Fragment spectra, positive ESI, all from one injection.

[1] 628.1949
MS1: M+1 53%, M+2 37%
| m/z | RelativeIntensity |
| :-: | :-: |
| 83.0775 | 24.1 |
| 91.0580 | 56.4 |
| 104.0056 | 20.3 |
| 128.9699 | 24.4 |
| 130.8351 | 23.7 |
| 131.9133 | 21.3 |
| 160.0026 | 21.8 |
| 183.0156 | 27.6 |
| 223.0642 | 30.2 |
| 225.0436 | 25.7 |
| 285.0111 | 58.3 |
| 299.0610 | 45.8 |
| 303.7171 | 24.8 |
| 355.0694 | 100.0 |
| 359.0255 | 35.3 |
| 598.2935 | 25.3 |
Reads as siloxane background ion. Eluted at 231 s.

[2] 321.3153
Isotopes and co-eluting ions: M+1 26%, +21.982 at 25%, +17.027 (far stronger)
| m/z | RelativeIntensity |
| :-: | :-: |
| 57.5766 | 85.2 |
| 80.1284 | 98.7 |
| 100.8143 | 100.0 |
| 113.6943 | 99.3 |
Tentative composition C22H41O+. Another ion of the same compound would help confirm this. Some main peaks are unassigned, so the spectrum may be mixed. Eluted at 220 s.

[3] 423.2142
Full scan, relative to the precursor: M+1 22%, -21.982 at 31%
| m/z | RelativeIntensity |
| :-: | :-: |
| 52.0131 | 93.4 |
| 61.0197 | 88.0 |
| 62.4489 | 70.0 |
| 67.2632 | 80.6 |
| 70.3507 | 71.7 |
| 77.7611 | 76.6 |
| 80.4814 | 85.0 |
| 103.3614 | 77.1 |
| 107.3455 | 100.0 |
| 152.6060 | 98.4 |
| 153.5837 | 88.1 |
The ion is C24H32NaO5+. Another ion of the same compound would help confirm this. Some main peaks are unassigned, so the spectrum may be mixed. Eluted at 230 s.

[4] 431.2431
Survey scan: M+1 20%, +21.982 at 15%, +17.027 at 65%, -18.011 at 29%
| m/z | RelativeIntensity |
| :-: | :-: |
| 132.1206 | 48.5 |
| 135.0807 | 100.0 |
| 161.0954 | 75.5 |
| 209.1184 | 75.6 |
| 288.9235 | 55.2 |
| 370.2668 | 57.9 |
The ion is C25H35O6+. A better scan would help confirm this. Eluted at 231 s.

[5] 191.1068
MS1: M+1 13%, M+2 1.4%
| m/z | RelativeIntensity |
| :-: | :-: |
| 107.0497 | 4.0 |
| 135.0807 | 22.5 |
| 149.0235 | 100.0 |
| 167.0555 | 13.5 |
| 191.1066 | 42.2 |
The ion is C12H15O2+. Another ion of the same compound would help confirm this. Some main peaks are unassigned, so the spectrum may be mixed. Eluted at 224 s.

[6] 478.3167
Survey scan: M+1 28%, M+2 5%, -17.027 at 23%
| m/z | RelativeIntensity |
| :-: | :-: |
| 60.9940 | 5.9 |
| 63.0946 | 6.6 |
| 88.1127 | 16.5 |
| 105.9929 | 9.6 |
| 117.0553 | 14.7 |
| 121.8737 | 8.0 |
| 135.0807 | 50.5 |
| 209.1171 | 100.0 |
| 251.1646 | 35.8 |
Tentatively CC(C)OCC(O)COc1ccc(C(C)(C)c2ccc(OCC(O)COC(C)C)cc2)cc1 or a related isomer (C27H40O6, [M+NH4]+). Class: Benzene and substituted derivatives. Eluted at 227 s.
Annotated peaks: 117.0553: C5H9O3+ | 135.0807: C9H11O+ | 209.1171: C12H17O3+ | 251.1646: C15H23O3+
Possible structures for C27H40O6 [M+NH4]+ (probability): CC(C)OCC(O)COc1ccc(C(C)(C)c2ccc(OCC(O)COC(C)C)cc2)cc1 0.41 | other 0.59

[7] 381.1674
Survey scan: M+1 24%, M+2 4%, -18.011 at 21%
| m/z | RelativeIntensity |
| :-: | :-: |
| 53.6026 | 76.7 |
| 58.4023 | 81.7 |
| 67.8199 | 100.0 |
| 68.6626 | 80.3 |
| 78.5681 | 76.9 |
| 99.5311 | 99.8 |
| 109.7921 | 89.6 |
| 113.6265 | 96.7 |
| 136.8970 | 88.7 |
The ion is C21H26NaO5+. Another ion of the same compound would help confirm this. Some main peaks are unassigned, so the spectrum may be mixed. Eluted at 227 s.

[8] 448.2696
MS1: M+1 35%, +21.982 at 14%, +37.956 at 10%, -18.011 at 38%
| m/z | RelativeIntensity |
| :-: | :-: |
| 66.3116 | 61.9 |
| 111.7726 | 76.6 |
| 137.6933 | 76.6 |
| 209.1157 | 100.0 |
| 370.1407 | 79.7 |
Tentative composition C25H38NO6+. A better scan would help confirm this. Some main peaks are unassigned, so the spectrum may be mixed. Eluted at 232 s.

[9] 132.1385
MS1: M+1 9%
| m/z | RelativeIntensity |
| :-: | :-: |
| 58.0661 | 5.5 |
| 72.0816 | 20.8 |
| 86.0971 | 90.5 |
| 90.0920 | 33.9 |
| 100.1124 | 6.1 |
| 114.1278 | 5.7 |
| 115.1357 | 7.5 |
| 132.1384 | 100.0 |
C7H18NO+; most likely C7H17NO as [M+H]+. No structure assigned. Class: Organonitrogen compounds. Eluted at 220 s.
Annotated peaks: 58.0661: C3H8N+ | 72.0816: C4H10N+ | 86.0971: C5H12N+ | 90.0920: C4H12NO+ | 100.1124: C6H14N+ | 114.1278: C7H16N+ | 132.1384: C7H18NO+ (precursor)
Possible structures for C7H17NO [M+H]+ (probability): N-methyl-N-propylpropan-1-amine oxide, CCC[N+](C)([O-])CCC (in silico) 0.13 | other 0.87

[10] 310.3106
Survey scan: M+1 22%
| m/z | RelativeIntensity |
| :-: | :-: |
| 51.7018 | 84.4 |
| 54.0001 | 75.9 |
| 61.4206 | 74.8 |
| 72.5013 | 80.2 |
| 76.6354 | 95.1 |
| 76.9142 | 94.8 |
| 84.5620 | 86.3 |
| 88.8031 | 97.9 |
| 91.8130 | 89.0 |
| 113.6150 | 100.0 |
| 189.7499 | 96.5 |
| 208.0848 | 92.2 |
Tentative composition C20H40NO+. Some main peaks are unassigned, so the spectrum may be mixed. Eluted at 226 s.

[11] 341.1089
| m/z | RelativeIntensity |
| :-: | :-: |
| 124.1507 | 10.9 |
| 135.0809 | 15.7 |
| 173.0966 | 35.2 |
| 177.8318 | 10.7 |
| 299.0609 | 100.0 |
Reads as siloxane background ion. Eluted at 235 s.

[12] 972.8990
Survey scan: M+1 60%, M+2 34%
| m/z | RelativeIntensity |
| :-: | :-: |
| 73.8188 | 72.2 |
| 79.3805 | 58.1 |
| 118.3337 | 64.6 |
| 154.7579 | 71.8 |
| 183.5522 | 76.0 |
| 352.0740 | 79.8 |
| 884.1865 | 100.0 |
Tentative composition C62H118NO6+. A better scan would help confirm this. Some main peaks are unassigned, so the spectrum may be mixed. Eluted at 230 s.

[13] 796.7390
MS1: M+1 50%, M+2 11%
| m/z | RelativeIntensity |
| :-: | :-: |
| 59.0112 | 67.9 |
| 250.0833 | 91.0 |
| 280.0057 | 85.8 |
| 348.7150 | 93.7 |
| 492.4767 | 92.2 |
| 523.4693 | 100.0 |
Tentative composition C49H98NO6+. Eluted at 219 s.

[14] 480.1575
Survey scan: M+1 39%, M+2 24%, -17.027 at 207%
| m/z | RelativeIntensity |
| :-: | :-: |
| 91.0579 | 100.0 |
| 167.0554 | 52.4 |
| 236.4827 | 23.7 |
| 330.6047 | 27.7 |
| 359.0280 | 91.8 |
Reads as siloxane background ion. Eluted at 227 s.

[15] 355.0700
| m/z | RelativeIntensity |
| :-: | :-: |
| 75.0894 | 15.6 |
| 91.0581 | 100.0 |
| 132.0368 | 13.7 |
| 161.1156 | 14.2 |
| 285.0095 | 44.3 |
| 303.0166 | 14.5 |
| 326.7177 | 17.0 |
Reads as siloxane background ion. Eluted at 233 s.

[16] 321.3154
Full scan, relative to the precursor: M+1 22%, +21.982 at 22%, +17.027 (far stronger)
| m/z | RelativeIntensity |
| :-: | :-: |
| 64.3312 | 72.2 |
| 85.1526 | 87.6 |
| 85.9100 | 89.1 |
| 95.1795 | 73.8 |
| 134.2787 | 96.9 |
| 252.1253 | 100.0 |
The ion is C22H41O+. Another ion of the same compound would help confirm this. Some main peaks are unassigned, so the spectrum may be mixed. Eluted at 232 s.

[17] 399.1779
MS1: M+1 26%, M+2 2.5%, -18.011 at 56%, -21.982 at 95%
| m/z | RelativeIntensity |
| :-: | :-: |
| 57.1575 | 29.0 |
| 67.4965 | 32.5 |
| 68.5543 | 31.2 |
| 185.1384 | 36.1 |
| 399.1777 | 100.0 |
Tentative composition C21H28NaO6+. Another ion of the same compound would help confirm this. Some main peaks are unassigned, so the spectrum may be mixed. Eluted at 223 s.

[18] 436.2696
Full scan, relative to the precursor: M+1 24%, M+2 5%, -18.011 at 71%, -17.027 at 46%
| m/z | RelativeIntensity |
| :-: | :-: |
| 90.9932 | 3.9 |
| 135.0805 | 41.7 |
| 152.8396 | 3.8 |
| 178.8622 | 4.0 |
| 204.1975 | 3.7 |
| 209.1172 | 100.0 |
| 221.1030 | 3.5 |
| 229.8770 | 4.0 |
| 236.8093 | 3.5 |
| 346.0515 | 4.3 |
Tentative composition C24H38NO6+. Eluted at 221 s.
Annotated peaks: 135.0805: C9H11O+ | 209.1172: C12H17O3+

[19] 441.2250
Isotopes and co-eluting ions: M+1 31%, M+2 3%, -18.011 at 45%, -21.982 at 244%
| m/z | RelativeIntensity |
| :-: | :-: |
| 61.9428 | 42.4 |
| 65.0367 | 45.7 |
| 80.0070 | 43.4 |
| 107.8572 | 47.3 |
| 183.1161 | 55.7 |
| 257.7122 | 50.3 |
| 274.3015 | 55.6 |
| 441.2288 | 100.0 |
The ion is C24H34NaO6+. Another ion of the same compound would help confirm this. Some main peaks are unassigned, so the spectrum may be mixed. Eluted at 235 s.

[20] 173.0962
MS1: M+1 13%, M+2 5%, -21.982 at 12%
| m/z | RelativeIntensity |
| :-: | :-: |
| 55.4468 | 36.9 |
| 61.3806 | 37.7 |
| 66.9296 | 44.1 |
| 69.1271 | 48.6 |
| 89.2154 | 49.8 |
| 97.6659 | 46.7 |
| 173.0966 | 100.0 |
Tentative composition C12H13O+. A better scan would help confirm this. Some main peaks are unassigned, so the spectrum may be mixed. Eluted at 231 s.

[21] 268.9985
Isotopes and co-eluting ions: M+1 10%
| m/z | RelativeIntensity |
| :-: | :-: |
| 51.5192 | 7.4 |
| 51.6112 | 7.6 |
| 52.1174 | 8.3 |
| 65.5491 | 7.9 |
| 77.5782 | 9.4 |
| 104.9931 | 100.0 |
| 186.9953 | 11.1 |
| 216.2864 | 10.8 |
Probably not a sample metabolite as such: salt cluster ion, C6H9O6Na4+. Eluted at 232 s.

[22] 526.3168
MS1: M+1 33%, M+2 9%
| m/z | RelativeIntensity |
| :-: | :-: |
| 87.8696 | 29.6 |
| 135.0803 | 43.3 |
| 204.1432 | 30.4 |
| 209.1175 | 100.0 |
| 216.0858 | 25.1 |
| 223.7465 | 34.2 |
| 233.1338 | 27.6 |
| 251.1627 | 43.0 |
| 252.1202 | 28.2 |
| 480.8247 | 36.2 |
Tentative composition C31H44NO6+. A better scan would help confirm this. Eluted at 225 s.

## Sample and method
Sample origin: Homo sapiens
Mass spectrometer: Thermo Scientific Q Exactive Orbitrap
This injection: material: cerebrospinal fluid; method: lipidomics positive mode; time: run-in start (before transplantation); treatment: intracerebroventricular transplantation of allogeneic neural stem cells; clinical group: secondary progressive multiple sclerosis; time group: START
Study: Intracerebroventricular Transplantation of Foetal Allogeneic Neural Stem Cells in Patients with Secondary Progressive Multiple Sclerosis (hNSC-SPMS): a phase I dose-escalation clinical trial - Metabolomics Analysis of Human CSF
